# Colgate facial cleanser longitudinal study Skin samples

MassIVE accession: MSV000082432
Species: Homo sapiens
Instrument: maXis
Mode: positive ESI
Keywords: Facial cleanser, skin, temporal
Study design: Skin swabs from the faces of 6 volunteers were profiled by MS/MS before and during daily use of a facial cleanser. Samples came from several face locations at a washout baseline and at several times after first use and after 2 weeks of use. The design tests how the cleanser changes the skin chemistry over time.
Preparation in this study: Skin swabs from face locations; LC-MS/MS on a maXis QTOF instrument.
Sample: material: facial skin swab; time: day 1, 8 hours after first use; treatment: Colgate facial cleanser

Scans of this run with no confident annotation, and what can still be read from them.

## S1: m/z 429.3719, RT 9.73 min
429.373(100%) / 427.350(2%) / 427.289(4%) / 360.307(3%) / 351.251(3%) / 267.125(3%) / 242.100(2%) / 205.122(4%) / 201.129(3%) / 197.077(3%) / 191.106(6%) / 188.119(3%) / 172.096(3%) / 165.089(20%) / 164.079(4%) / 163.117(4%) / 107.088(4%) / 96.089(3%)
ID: Ion formula C29H49O2+; adduct and structure open.

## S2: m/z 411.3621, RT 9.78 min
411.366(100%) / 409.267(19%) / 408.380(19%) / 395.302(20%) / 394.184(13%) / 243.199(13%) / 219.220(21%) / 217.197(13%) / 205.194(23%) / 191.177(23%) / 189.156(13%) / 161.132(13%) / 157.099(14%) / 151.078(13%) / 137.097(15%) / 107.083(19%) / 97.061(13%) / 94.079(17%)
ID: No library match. No formula scored well. By mass alone: 161.132 C12H17+, 137.097 C9H13O+.

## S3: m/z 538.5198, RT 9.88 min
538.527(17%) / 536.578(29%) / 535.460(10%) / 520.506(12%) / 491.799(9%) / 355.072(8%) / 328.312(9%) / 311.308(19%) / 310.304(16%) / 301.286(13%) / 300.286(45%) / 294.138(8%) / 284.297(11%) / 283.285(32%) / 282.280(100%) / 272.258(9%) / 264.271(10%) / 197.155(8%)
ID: A weak lead: Cer 34:1;O2, C34H67NO3, [M+H]+.

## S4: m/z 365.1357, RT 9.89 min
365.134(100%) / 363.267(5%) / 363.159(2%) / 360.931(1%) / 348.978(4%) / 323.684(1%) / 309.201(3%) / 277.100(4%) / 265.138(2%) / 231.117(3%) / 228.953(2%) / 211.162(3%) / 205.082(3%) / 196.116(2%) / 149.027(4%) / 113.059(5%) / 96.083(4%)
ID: Best ion formula, uncertain: C20H22NaO5+. This ion alone may not settle the call.

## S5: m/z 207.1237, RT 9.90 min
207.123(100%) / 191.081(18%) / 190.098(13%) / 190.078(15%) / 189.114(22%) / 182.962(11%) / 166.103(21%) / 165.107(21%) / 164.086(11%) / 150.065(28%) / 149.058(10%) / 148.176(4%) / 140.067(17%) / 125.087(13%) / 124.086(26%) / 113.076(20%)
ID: Ion formula C10H15N4O+; adduct and structure open. This ion alone may not settle the call.

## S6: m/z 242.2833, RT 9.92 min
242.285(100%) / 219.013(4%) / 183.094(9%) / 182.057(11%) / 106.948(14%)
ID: Ion formula C16H36N+; adduct and structure open.

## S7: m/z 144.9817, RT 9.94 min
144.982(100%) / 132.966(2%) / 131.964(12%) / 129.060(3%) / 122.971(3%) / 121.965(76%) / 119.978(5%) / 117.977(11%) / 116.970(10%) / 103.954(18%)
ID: Reads as inorganic or metal-containing ion.

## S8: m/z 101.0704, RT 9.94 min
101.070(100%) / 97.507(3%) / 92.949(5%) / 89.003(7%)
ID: Best ion formula, uncertain: C4H9N2O+. This scan alone may not settle the call.

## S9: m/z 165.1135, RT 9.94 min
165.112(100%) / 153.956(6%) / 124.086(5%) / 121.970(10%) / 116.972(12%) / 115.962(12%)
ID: Best ion formula, uncertain: C8H13N4+. This scan alone may not settle the call.

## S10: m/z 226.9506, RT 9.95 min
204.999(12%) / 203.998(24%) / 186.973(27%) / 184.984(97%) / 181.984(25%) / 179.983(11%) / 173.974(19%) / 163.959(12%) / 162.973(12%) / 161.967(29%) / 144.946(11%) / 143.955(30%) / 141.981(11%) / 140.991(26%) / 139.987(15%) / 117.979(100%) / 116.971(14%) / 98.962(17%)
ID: Reads as inorganic or metal-containing ion. This scan alone may not settle the call.

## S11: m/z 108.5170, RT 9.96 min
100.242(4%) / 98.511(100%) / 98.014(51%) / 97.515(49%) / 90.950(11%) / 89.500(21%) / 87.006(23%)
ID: Reads as inorganic or metal-containing ion. This scan alone may not settle the call.

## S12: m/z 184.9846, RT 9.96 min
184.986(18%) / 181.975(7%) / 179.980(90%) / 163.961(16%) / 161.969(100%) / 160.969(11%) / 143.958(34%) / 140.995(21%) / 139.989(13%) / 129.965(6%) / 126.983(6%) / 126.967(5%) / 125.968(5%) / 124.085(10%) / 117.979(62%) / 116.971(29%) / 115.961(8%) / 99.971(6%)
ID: Reads as inorganic or metal-containing ion.

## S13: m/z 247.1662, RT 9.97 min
247.166(45%) [C12H19N6+ (precursor)] / 235.924(5%) / 230.143(3%) / 229.052(3%) / 226.895(8%) / 215.024(3%) / 206.140(9%) [C10H16N5+ (C2H3N lost)] / 202.957(3%) / 194.903(3%) / 191.112(3%) / 177.980(4%) / 172.860(3%) / 171.075(4%) / 148.088(5%) [C8H10N3+ (C4H9N3 lost)] / 125.091(5%) / 124.087(100%) [C6H10N3+] / 123.044(4%) / 84.959(3%)
ID: Ion formula C12H19N6+; adduct and structure open. This scan alone may not settle the call.

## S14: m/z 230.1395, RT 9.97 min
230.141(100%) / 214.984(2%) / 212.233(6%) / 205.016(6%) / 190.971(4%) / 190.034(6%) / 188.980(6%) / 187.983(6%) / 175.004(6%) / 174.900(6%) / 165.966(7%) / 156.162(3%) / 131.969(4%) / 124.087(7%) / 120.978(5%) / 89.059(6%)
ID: Best ion formula, uncertain: C12H16N5+. This ion alone may not settle the call.

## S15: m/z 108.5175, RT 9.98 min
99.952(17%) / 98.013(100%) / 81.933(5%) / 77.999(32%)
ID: Reads as inorganic or metal-containing ion. This scan alone may not settle the call.

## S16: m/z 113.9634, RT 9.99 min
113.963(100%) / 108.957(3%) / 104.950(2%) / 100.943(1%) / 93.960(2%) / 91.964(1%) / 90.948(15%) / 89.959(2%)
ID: Reads as inorganic or metal-containing ion.

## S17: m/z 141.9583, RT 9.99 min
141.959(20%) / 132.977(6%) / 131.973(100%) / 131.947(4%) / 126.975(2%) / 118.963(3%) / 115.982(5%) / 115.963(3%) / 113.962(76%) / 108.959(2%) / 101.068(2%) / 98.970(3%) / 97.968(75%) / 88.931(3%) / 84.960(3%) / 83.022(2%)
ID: Reads as inorganic or metal-containing ion.

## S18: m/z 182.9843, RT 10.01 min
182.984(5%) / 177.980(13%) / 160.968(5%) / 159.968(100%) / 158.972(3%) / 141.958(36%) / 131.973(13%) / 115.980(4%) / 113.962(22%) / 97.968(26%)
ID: Reads as inorganic or metal-containing ion.

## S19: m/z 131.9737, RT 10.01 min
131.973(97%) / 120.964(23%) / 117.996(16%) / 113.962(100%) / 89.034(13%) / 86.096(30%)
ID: Reads as iron adduct ion (FeC2H6NO2+). This scan alone may not settle the call.

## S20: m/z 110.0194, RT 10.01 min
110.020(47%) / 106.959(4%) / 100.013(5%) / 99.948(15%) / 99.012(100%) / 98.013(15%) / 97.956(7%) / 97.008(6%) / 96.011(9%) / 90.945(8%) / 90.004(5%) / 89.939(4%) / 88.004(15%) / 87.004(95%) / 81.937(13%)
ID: Reads as magnesium adduct ion (MgC2H7O2Na+).
